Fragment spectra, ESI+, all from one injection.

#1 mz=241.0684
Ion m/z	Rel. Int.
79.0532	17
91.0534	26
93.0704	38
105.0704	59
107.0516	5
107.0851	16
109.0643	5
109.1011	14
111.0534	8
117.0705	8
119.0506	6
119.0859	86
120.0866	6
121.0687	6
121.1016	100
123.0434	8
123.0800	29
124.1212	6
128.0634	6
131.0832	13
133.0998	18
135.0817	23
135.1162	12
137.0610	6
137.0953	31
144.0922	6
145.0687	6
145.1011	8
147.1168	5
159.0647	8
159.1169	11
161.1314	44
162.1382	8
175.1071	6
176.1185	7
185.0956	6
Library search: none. Tentative formulas, best first: C15H13OS+ (score 0.36, explains 53%); C9H14NaO6+ (score 0.13, explains 57%). Small ions: 117.0705 C9H9+, 107.0851 C8H11+. Retention time: 3.3 min.

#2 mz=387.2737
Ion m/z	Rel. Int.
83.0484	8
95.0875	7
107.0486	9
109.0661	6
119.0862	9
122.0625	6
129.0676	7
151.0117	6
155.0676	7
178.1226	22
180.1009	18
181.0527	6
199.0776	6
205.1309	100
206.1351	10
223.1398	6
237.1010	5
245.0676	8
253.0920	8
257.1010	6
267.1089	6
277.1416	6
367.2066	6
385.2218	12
Composition C20H36N4NaO2+; not identified further. This scan alone may not settle the call. (p = 0.96). Retention time: 3.7 min.
Peak formulas, by exact mass: 83.0484 C5H7O+; 107.0486 C7H7O+; 119.0862 C9H11+; 178.1226 C11H16NO+; 180.1009 C8H12N4O+•; 205.1309 C10H18N2NaO+ (loss of C10H18N2O)

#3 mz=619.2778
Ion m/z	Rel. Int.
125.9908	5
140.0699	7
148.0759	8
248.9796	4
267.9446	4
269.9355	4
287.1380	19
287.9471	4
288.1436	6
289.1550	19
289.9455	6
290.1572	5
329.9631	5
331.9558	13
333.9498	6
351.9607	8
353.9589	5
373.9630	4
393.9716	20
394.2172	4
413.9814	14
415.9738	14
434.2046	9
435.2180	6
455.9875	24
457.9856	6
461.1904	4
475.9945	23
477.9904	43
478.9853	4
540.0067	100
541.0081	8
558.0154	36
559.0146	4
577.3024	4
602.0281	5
Composition C33H39N4O8+; not identified further. This scan alone may not settle the call. Much of the strong signal is not assigned to this ion. Retention time: 4.4 min.

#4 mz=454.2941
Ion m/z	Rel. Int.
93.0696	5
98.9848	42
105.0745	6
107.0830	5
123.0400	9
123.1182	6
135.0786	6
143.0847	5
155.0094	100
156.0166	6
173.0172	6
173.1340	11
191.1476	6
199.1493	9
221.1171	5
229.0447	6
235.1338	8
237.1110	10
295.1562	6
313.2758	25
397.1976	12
Tentative composition C21H45NO7P+. Retention time: 6.5 min.

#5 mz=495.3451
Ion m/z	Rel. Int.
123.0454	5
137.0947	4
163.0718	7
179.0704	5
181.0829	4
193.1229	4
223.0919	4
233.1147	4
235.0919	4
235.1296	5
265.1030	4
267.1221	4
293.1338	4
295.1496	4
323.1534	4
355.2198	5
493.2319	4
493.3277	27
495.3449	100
Tentative composition C30H48NaO4+. Retention time: 7.3 min.

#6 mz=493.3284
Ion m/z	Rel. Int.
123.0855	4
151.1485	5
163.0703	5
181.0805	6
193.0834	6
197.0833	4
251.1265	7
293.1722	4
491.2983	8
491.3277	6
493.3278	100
Tentative composition C30H46NaO4+. Retention time: 7.7 min.

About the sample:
Organism or sample type: Ceratotherium simum simum
Instrument: maXis
Preparation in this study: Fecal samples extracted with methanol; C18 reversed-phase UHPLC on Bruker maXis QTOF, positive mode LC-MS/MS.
Material: feces
Extract: methanol
Method: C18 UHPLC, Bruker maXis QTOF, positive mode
Title: SD Zoo - Rhino fecal samples 2019 - QTOF
